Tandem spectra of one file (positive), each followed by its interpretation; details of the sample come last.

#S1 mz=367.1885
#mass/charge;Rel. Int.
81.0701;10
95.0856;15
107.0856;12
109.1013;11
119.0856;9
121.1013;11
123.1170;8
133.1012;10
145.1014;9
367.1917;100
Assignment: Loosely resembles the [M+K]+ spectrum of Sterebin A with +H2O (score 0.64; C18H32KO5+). Ranked ion formulas (unconfirmed): C16H32O7P+ (score 0.30, explains 91%). Low-mass fragments fit 145.1014 C11H13+, 133.1012 C10H13+, 123.1170 C9H15+, 121.1013 C9H13+, 119.0856 C9H11+, 109.1013 C8H13+, 107.0856 C8H11+, 95.0856 C7H11+, 81.0701 C6H9+. Retention time: 10.5 min.

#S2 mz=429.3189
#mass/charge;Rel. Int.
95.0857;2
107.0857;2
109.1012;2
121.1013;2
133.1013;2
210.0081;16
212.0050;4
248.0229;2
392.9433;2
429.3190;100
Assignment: Composition C22H46NaO6+; not identified further. This ion alone may not settle the call. Retention time: 10.5 min.

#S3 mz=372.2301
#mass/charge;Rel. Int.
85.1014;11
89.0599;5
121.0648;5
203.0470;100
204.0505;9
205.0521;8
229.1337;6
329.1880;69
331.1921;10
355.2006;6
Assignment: Ion formula probably C19H35NO4P+. This ion alone may not settle the call. Retention time: 10.8 min.
Peak formulas, by exact mass: 329.1880 = C17H30O4P+ loss of C2H5N | 203.0470 = C8H12O4P+ | 121.0648 = C8H9O+ | 85.1014 = C6H13+

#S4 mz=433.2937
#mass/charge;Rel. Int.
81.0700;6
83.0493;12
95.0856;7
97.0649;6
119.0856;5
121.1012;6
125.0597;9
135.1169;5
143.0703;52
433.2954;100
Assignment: Composition C26H41O5+; not identified further. This scan alone may not settle the call. Retention time: 10.8 min.
Peak formulas, by exact mass: 433.2954 = C26H41O5+ (precursor) | 143.0703 = C7H11O3+ | 135.1169 = C10H15+ | 125.0597 = C7H9O2+ | 121.1012 = C9H13+ | 119.0856 = C9H11+ | 97.0649 = C6H9O+ | 95.0856 = C7H11+ | 83.0493 = C5H7O+ | 81.0700 = C6H9+

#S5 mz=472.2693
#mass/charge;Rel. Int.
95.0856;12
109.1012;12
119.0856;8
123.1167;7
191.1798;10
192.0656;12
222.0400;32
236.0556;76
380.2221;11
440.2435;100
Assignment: C27H38NO6+; most likely C27H37NO6 as [M+H]+. No structure assigned. Retention time: 11.1 min.
Peak formulas, by exact mass: 440.2435 = C26H34NO5+ loss of CH4O | 380.2221 = C24H30NO3+ loss of C3H8O3 | 236.0556 = C11H10NO5+ | 222.0400 = C10H8NO5+ | 192.0656 = C10H10NO3+ | 191.1798 = C14H23+ | 123.1167 = C9H15+ | 119.0856 = C9H11+ | 109.1012 = C8H13+ | 95.0856 = C7H11+

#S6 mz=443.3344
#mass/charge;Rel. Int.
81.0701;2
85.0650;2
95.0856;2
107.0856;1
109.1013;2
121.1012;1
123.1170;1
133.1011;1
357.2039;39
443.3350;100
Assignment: Ion formula probably C23H48NaO6+. This ion alone may not settle the call. Retention time: 11.1 min.

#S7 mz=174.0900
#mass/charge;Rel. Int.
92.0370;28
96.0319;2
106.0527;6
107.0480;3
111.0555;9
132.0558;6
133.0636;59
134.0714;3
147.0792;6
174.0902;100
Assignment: Precursor loses HCN to 147.0792. Low-mass fragments fit 132.0558 C7H6N3+. Retention time: 11.2 min.

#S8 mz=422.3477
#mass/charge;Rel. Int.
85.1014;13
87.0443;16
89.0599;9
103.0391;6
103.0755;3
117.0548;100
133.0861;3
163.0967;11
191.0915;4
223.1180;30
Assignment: Tentatively methyl 2-[2-[2-(2-tridecoxyethoxy)ethoxy]ethoxy]acetate, CCCCCCCCCCCCCOCCOCCOCCOCC(=O)OC or a related isomer (C22H44O6, [M+NH4]+). Retention time: 11.2 min.
Candidates for C22H44O6 [M+NH4]+, with the chance of each: methyl 2-[2-[2-(2-tridecoxyethoxy)ethoxy]ethoxy]acetate, CCCCCCCCCCCCCOCCOCCOCCOCC(=O)OC (0.62) | not listed (0.38)
Peak formulas, by exact mass: 223.1180 = C9H19O6+ | 163.0967 = C7H15O4+ | 117.0548 = C5H9O3+ | 103.0391 = C4H7O3+ | 87.0443 = C4H7O2+ | 85.1014 = C6H13+

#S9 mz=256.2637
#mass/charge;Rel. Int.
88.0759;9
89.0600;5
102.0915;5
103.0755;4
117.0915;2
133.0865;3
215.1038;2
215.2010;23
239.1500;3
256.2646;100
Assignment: Ion formula probably C16H34NO+. Retention time: 11.2 min.

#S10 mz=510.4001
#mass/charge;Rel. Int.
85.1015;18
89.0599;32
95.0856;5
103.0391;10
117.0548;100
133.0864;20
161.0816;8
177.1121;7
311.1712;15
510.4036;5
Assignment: Tentatively CCCCCCCCCCCCCOCCOCCOCCOCCOCCOCC(=O)OC or a related isomer (C26H52O8, [M+NH4]+). Retention time: 11.3 min.
Candidates for C26H52O8 [M+NH4]+, with the chance of each: CCCCCCCCCCCCCOCCOCCOCCOCCOCCOCC(=O)OC (0.50) | not listed (0.50)
Peak formulas, by exact mass: 510.4036 = C26H56NO8+ (precursor) | 311.1712 = C13H27O8+ | 177.1121 = C8H17O4+ | 161.0816 = C7H13O4+ | 133.0864 = C6H13O3+ | 117.0548 = C5H9O3+ | 103.0391 = C4H7O3+ | 95.0856 = C7H11+ | 89.0599 = C4H9O2+ | 85.1015 = C6H13+

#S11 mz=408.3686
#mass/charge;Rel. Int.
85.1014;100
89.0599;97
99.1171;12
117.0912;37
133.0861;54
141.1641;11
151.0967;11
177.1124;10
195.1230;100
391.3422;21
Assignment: Tentatively 2-[2-[2-(2-tetradecoxyethoxy)ethoxy]ethoxy]ethanol, CCCCCCCCCCCCCCOCCOCCOCCOCCO or a related isomer (C22H46O5, [M+NH4]+). Retention time: 11.3 min.
Candidates for C22H46O5 [M+NH4]+, with the chance of each: CCCCCCCCCCOCC(C)OCC(C)OCC(C)OCC(C)O (0.25) | 2-[2-[2-(2-tetradecoxyethoxy)ethoxy]ethoxy]ethanol, CCCCCCCCCCCCCCOCCOCCOCCOCCO (0.14) | 1-[2-[2-[2-(2-butoxyethoxy)ethoxy]ethoxy]ethoxy]decane, CCCCCCCCCCOCCOCCOCCOCCOCCCC (0.10) | not listed (0.51)
Peak formulas, by exact mass: 391.3422 = C22H47O5+ loss of NH3 | 195.1230 = C8H19O5+ | 151.0967 = C6H15O4+ | 141.1641 = C10H21+ | 117.0912 = C6H13O2+ | 99.1171 = C7H15+ | 85.1014 = C6H13+

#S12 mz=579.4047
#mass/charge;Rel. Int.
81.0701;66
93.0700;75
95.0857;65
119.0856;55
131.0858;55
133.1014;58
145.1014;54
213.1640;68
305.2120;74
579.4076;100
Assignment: Ranked ion formulas (unconfirmed): C37H55O5+ (score 0.87, explains 100%). Assuming C37H55O5+: peaks explained: 305.2120 C19H29O3+, 213.1640 C16H21+, 145.1014 C11H13+, 133.1014 C10H13+, 131.0858 C10H11+, 119.0856 C9H11+, 95.0857 C7H11+, 93.0700 C7H9+, 81.0701 C6H9+. Retention time: 11.3 min.

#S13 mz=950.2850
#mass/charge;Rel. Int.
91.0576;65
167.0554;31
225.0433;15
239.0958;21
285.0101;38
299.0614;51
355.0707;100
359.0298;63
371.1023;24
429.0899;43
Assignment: Reads as siloxane background ion. Retention time: 11.4 min.

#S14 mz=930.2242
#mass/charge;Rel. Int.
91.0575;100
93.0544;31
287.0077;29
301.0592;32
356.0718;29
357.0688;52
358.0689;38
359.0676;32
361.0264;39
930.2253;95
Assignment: Low-mass fragments fit 93.0544 C3H9O3+. Retention time: 11.4 min.

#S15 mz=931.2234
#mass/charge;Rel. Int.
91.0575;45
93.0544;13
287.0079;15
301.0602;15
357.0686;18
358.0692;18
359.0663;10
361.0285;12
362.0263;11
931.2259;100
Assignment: Low-mass fragments fit 93.0544 C3H9O3+. Retention time: 11.4 min.

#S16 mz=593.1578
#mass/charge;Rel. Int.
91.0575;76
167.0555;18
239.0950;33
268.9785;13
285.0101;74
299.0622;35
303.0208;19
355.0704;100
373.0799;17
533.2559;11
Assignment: Reads as siloxane background ion. Retention time: 11.5 min.

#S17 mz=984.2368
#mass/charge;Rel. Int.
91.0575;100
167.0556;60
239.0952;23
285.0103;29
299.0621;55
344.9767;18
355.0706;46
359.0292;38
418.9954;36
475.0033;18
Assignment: Reads as siloxane background ion. Retention time: 11.6 min.

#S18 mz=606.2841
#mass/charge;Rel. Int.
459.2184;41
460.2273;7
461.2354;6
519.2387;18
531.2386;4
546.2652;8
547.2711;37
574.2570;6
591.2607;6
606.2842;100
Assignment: Precursor loses CH4O to 574.2570, C6H10O4 to 460.2273. Retention time: 11.8 min.

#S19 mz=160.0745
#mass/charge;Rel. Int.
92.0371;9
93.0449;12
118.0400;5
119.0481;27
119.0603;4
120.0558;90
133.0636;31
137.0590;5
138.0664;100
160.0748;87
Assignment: Precursor loses HCN to 133.0636. Low-mass fragments fit 120.0558 C6H6N3+, 118.0400 C6H4N3+, 93.0449 C5H5N2+. Retention time: 11.8 min.

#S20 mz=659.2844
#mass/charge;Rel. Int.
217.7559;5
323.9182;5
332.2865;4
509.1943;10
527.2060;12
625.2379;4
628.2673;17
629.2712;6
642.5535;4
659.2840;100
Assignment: Composition C37H40N4NaO6+; not identified further. This ion alone may not settle the call. Retention time: 11.8 min.

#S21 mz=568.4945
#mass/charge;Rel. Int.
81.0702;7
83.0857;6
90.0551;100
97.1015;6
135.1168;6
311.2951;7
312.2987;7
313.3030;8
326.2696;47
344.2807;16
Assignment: C34H66NO5+; most likely C34H65NO5 as [M+H]+. No structure assigned. Retention time: 11.9 min.
Candidates for C34H65NO5 [M+H]+, with the chance of each: COC(=O)CNC(=O)CC(CCCCCCCCCCC(C)C)OC(=O)CCCCCCCCCCCC(C)C (in silico) (0.08) | CCCCCCCCCCCCCC(CC(=O)NCC(=O)OC)OC(=O)CCCCCCCCCCCC(C)C (in silico) (0.07) | not listed (0.85)
Peak formulas, by exact mass: 344.2807 = C19H38NO4+ | 326.2696 = C19H36NO3+ | 311.2951 = C20H39O2+ | 135.1168 = C10H15+ | 97.1015 = C7H13+ | 90.0551 = C3H8NO2+ | 83.0857 = C6H11+ | 81.0702 = C6H9+

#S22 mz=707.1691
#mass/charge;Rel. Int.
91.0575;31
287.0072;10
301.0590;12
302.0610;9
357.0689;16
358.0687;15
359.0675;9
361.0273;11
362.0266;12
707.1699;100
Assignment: Ranked ion formulas (unconfirmed): C30H35N4O12S2+ (score 0.09, explains 100%). Retention time: 12.0 min.

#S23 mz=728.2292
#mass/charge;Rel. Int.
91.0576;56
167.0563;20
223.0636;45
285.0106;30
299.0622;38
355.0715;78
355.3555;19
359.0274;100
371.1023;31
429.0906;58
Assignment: Reads as siloxane background ion. Retention time: 12.0 min.

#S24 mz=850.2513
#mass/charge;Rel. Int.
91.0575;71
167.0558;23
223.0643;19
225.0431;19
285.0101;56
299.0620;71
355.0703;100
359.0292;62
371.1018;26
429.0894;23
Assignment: Reads as siloxane background ion. Retention time: 12.0 min.

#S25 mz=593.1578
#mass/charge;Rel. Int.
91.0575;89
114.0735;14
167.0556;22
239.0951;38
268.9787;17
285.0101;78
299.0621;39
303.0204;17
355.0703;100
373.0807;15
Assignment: Reads as siloxane background ion. Retention time: 12.2 min.

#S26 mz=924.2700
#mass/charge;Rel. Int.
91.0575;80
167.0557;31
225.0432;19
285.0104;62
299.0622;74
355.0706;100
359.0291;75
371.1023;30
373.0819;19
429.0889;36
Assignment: Reads as siloxane background ion. Retention time: 12.6 min.

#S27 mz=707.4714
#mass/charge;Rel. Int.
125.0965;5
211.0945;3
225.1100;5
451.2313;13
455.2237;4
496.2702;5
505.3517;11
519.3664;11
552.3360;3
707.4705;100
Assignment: Ion formula probably C38H68NaO10+. Retention time: 12.9 min.
Peak formulas, by exact mass: 707.4705 = C38H68NaO10+ (precursor) | 519.3664 = C29H52NaO6+ | 451.2313 = C22H36NaO8+ | 225.1100 = C10H18NaO4+ | 211.0945 = C9H16NaO4+ | 125.0965 = C8H13O+

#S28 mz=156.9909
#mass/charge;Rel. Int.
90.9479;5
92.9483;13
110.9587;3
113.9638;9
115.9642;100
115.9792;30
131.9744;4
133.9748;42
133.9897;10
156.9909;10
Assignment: Reads as inorganic or metal-containing ion. Retention time: 13.2 min.

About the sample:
Source given for the study: environmental samples
Mass spectrometer: Q Exactive
Study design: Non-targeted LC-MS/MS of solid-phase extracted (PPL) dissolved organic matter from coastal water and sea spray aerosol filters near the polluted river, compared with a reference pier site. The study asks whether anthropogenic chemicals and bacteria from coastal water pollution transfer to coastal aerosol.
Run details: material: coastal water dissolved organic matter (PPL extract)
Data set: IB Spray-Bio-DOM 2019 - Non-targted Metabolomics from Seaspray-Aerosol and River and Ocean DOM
